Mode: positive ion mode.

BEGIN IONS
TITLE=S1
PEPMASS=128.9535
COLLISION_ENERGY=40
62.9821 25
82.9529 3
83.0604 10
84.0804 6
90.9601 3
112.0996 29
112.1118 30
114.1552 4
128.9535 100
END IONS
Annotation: Unassigned. RT 702 s.

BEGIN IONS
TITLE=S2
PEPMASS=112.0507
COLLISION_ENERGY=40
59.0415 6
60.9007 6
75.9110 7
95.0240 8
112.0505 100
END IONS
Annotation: C4H6N3O+; most likely C4H5N3O as [M+H]+. No structure assigned. The spectrum may be mixed. RT 704 s.

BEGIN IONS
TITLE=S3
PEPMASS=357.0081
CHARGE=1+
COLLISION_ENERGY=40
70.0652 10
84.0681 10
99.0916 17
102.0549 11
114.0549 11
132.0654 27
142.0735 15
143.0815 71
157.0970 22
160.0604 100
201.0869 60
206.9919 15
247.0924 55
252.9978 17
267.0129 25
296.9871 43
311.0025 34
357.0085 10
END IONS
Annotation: Precursor loses CH2O2 to 311.0025, C2H4O2 to 296.9871. Formula candidates: C13H14BrN2O5+ (score 0.55, explains 81%). If right, neutral C13H13BrN2O5, [M+H]+. Under C13H14BrN2O5+: fragments: 311.0025 C12H12BrN2O3+, 296.9871 C11H10BrN2O3+, 267.0129 C11H12BrN2O+, 252.9978 C10H10BrN2O+, 160.0604 C6H10NO4+, 143.0815 C6H11N2O2+, 132.0654 C5H10NO3+, 114.0549 C5H8NO2+, 102.0549 C4H8NO2+, 99.0916 C5H11N2+, 70.0652 C4H8N+. RT 708 s.

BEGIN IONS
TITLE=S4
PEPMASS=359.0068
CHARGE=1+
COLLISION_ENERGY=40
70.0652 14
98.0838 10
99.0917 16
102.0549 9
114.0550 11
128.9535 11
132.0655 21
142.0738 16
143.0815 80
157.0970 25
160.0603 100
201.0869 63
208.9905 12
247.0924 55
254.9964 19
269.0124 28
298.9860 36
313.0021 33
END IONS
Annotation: Precursor loses CH2O2 to 313.0021, C2H4O2 to 298.9860. Small ions: 157.0970 C7H13N2O2+, 143.0815 C6H11N2O2+, 132.0655 C5H10NO3+, 114.0550 C5H8NO2+, 102.0549 C4H8NO2+, 99.0917 C5H11N2+, 70.0652 C4H8N+. RT 708 s.

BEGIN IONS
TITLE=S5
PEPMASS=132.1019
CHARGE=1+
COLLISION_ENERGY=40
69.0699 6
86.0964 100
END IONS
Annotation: C6H14NO2+; most likely C6H13NO2 as [M+H]+. No structure assigned. Class: Carboxylic acids and derivatives. RT 710 s.
Ranked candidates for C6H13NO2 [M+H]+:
Leucine, CC(C)CC(N)C(=O)O (0.36)
Isoleucine, CCC(C)C(N)C(=O)O (0.09)
Norleucine, CCCCC(N)C(=O)O (0.04)
other (0.51)
Assigned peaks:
m/z 69.0699 C5H9+ loss of CH5NO2
m/z 86.0964 C5H12N+ loss of CH2O2

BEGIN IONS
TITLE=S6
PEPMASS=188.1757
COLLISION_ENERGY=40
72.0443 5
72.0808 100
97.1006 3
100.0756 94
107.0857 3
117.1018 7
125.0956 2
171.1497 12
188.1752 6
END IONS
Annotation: [M+H]+ of C9H21N3O; probably N8-Acetylspermidine, CC(=O)NCCCCNCCCN or a near isomer. RT 710 s.
Ranked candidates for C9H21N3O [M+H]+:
N1-Acetylspermidine, CC(=O)NCCCNCCCCN (0.30)
N8-Acetylspermidine, CC(=O)NCCCCNCCCN (0.06)
other (0.64)
Assigned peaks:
m/z 72.0443 C3H6NO+ loss of C6H16N2
m/z 72.0808 C4H10N+ loss of C5H12N2O
m/z 100.0756 C5H10NO+ loss of C4H12N2
m/z 117.1018 C5H13N2O+ loss of C4H9N
m/z 171.1497 C9H19N2O+ loss of NH3
m/z 188.1752 C9H22N3O+ (precursor)

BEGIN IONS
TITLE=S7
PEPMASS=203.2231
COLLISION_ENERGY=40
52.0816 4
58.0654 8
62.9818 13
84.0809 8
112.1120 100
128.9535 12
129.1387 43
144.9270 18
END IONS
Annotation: The ion is C10H27N4+. This scan alone may not settle the call. Some main peaks are unassigned, so the spectrum may be mixed. The spectrum may be mixed. RT 712 s.

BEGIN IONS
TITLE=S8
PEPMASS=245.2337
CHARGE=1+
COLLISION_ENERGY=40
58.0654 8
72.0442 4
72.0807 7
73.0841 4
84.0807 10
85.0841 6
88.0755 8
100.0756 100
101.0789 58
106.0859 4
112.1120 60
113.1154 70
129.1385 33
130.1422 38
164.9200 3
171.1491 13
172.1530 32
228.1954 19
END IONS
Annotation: C12H28N4O, seen as [M+H]+; assigned to N1-acetylspermine, CC(=O)NCCCNCCCCNCCCN. RT 714 s.

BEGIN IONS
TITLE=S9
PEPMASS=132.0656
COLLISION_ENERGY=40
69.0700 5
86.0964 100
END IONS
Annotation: The ion is C5H10NO3+. This scan alone may not settle the call. Some main peaks are unassigned, so the spectrum may be mixed. The spectrum may be mixed. RT 716 s.

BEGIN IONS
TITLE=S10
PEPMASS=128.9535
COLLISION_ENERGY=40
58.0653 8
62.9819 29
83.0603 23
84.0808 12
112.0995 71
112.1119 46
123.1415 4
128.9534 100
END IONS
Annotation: No annotation. RT 716 s.

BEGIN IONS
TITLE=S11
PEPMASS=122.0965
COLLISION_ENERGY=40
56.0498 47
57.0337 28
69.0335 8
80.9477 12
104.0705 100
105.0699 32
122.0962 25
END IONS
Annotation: The ion is C8H12N+. The spectrum may be mixed. RT 718 s.

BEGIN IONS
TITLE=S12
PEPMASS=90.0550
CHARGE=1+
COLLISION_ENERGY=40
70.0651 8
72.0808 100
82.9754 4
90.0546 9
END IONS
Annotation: The ion is C3H8NO2+. Some main peaks are unassigned, so the spectrum may be mixed. RT 720 s.

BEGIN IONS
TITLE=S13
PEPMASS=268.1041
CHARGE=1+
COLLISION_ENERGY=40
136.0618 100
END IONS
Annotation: Best ion formula, uncertain: C10H14N5O4+. RT 720 s.
Ranked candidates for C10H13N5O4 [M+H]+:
2-(hydroxymethyl)-5-(2-imino-1H-purin-9-yl)oxolane-3,4-diol, N=c1nc2c(c[nH]1)ncn2C1OC(CO)C(O)C1O (0.25)
Adenosine, Nc1ncnc2c1ncn2C1OC(CO)C(O)C1O (0.07)
Nc1nncc2c1ncn2C1OC(CO)C(O)C1O (0.04)
2-(6-aminopurin-9-yl)oxane-3,4,5-triol, Nc1ncnc2c1ncn2C1OCC(O)C(O)C1O (0.04)
other (0.60)
Assigned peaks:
m/z 136.0618 C5H6N5+ loss of C5H8O4

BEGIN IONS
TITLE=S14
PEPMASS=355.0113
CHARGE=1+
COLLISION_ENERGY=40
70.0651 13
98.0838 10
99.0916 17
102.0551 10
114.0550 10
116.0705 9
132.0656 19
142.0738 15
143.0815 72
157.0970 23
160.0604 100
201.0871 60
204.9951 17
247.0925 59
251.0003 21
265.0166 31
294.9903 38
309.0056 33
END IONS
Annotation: Precursor loses CH2O2 to 309.0056, C2H4O2 to 294.9903. Small ions: 143.0815 C6H11N2O2+, 132.0656 C5H10NO3+, 116.0705 C5H10NO2+, 114.0550 C5H8NO2+, 102.0551 C4H8NO2+, 99.0916 C5H11N2+, 70.0651 C4H8N+. RT 720 s.

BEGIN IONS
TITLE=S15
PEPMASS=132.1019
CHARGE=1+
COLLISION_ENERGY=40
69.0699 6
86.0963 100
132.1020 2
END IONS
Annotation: [M+H]+ of C6H13NO2; a weak lead is Isoleucine, CCC(C)C(N)C(=O)O or something close to it. RT 722 s.
Ranked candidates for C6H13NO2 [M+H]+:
Isoleucine, CCC(C)C(N)C(=O)O (0.53)
Leucine, CC(C)CC(N)C(=O)O (0.09)
Norleucine, CCCCC(N)C(=O)O (0.03)
other (0.35)
Assigned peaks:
m/z 69.0699 C5H9+ loss of CH5NO2
m/z 86.0963 C5H12N+ loss of CH2O2
m/z 132.1020 C6H14NO2+ (precursor)

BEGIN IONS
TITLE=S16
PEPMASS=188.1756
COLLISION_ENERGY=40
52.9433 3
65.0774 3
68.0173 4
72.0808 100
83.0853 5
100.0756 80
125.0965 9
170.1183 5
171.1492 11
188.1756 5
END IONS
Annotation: [M+H]+ of C9H21N3O; probably N1-Acetylspermidine, CC(=O)NCCCNCCCCN or a near isomer. Class: Carboximidic acids and derivatives. RT 722 s.
Ranked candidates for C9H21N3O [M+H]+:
N1-Acetylspermidine, CC(=O)NCCCNCCCCN (0.35)
other (0.65)
Assigned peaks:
m/z 72.0808 C4H10N+ loss of C5H12N2O
m/z 83.0853 C6H11+ loss of C3H11N3O
m/z 100.0756 C5H10NO+ loss of C4H12N2
m/z 171.1492 C9H19N2O+ loss of NH3
m/z 188.1756 C9H22N3O+ (precursor)

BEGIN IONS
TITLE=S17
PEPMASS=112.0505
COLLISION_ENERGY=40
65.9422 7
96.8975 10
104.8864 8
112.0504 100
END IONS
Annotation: Best ion formula, uncertain: C4H6N3O+. RT 722 s.

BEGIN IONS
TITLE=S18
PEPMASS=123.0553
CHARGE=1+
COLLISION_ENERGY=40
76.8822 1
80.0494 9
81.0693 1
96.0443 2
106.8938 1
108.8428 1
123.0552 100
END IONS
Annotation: Tentatively Nicotinamide, NC(=O)c1cccnc1 (C6H6N2O, [M+H]+). RT 724 s.
Ranked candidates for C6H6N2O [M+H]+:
Nicotinamide, NC(=O)c1cccnc1 (0.61)
Isonicotinamide, NC(=O)c1ccncc1 (0.34)
other (0.05)
Assigned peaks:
m/z 80.0494 C5H6N+ loss of HNCO
m/z 96.0443 C5H6NO+ loss of HCN
m/z 123.0552 C6H7N2O+ (precursor)

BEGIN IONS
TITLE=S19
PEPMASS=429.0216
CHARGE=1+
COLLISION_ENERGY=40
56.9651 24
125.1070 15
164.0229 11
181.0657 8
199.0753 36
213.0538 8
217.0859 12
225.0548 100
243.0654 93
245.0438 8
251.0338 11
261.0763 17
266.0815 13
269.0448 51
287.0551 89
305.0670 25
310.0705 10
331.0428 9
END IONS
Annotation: Reads as calcium adduct ion (CaC14H15NO12+). RT 724 s.

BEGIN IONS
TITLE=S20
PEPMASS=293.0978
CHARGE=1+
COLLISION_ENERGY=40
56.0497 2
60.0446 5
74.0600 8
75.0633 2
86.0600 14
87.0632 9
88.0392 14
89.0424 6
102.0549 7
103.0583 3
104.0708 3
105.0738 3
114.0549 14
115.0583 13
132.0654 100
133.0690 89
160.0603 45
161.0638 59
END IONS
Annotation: [M+H]+ of C10H16N2O8, probably EDTA, O=C(O)CN(CCN(CC(=O)O)CC(=O)O)CC(=O)O. RT 726 s.
Ranked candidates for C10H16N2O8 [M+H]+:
EDTA, O=C(O)CN(CCN(CC(=O)O)CC(=O)O)CC(=O)O (0.90)
other (0.10)
Assigned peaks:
m/z 60.0446 C2H6NO+
m/z 74.0600 C3H8NO+
m/z 86.0600 C4H8NO+
m/z 88.0392 C3H6NO2+
m/z 102.0549 C4H8NO2+ loss of C6H9NO6
m/z 114.0549 C5H8NO2+ loss of C5H9NO6
m/z 132.0654 C5H10NO3+ loss of C5H7NO5
m/z 160.0603 C6H10NO4+ from *CCN(CC(=O)O)CC(=O)O

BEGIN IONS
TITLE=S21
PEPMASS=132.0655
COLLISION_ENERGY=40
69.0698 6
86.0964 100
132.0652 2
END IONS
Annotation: Best ion formula, uncertain: C5H10NO3+. May be an in-source fragment. Some main peaks are unassigned, so the spectrum may be mixed. The spectrum may be mixed. RT 728 s.

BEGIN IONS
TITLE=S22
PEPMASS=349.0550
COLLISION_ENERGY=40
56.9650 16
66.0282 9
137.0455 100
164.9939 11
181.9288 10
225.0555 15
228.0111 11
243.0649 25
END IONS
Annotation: Tentatively Inosine-5'-monophosphate, O=c1nc[nH]c2c1ncn2C1OC(COP(=O)(O)O)C(O)C1O (C10H13N4O8P, [M+H]+). This scan alone may not settle the call. RT 728 s.
Ranked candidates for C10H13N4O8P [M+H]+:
Inosine-5'-monophosphate, O=c1nc[nH]c2c1ncn2C1OC(COP(=O)(O)O)C(O)C1O (0.62)
other (0.38)
Assigned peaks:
m/z 137.0455 C5H5N4O+
m/z 243.0649 C8H12N4O3P+ loss of C2H2O5

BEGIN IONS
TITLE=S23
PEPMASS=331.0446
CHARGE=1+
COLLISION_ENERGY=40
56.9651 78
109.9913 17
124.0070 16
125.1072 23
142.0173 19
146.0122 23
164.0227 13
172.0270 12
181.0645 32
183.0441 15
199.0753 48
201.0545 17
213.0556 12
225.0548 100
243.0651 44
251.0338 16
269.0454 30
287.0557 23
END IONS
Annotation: Precursor loses CO2 to 287.0557. Small ions: 125.1072 C7H13N2+. RT 728 s.

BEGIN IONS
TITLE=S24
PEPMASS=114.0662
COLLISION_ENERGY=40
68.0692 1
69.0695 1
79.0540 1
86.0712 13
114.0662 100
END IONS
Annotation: C4H8N3O+; most likely C4H7N3O as [M+H]+. No structure assigned. RT 730 s.
Assigned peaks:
m/z 86.0712 C3H8N3+ loss of CO
m/z 114.0662 C4H8N3O+ (precursor)

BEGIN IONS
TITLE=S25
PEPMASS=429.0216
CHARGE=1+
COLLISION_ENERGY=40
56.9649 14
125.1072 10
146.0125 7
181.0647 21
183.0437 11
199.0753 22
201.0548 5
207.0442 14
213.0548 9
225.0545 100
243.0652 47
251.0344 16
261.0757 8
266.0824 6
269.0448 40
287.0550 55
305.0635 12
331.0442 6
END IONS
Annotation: Reads as calcium adduct ion (CaC14H15NO12+). RT 735 s.

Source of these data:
Sample origin: Homo sapiens
MS platform: Thermo Q Exactive Plus Orbitrap
Preparation in this study: CD163 magnetic bead isolation of myeloid cells, dried, reconstituted in 50% acetonitrile; HILIC XBridge Amide column, Q Exactive Plus, positive/negative polarity switching, m/z 70-850.
Sample: clinical group: glioblastoma; material: peripheral blood myeloid cells; chromatography: HILIC; Water''s Xbridge amide (100 x 3mm, 3.5 um); treatment: PBMC
Data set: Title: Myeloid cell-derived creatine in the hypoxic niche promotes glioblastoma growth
